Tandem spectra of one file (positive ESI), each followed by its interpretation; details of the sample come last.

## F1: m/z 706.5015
155.011; 6 "C3H8O5P+" | 184.074; 21 "C5H15NO4P+" | 239.236; 11 | 296.257; 2 | 313.273; 9 | 353.270; 6 "C21H37O4+" | 355.284; 100 "C21H39O4+" | 356.287; 24 | 413.209; 2 | 438.793; 2 | 547.476; 3 | 565.483; 21 "C35H65O5+" | 566.484; 4 | 567.489; 3
ID: Tentative composition C37H73NO9P+. Likely class: Glycerophospholipids. Confidence 0.85. RT 7.7 min.

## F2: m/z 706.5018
155.011; 4 | 184.073; 28 "C5H15NO4P+" | 239.239; 8 | 313.276; 10 "C19H37O3+" | 327.260; 3 | 353.269; 8 "C21H37O4+" | 355.285; 100 "C21H39O4+" | 356.288; 21 | 387.193; 3 | 413.200; 4 | 478.224; 4 | 565.481; 15 | 566.486; 6 | 704.459; 3
ID: Tentative composition C37H73NO9P+. Likely class: Glycerophospholipids. Confidence 0.85. RT 7.7 min.

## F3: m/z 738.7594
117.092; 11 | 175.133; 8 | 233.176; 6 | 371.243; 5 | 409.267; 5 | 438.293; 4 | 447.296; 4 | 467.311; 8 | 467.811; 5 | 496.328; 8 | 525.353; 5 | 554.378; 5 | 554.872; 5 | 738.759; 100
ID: Low-mass fragments fit 117.092 C6H13O2+. Formula: undetermined. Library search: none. RT 7.7 min.

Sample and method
Species: Escherichia coli
Mass spectrometer: impact HD
Study design: An Akkermansia muciniphila biosynthetic gene cluster cloned in a vector (pCap05) was expressed in E. coli BL21. Extracts of BL21 cultures carrying the vector are compared with other cultures, the native Akkermansia, and media blanks to find the cluster's products.
Extract: methanol-water (4:1)
Genotype: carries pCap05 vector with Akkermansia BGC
Strain: BL21
Study: Akkermansia muciniphila BGC cloned vector
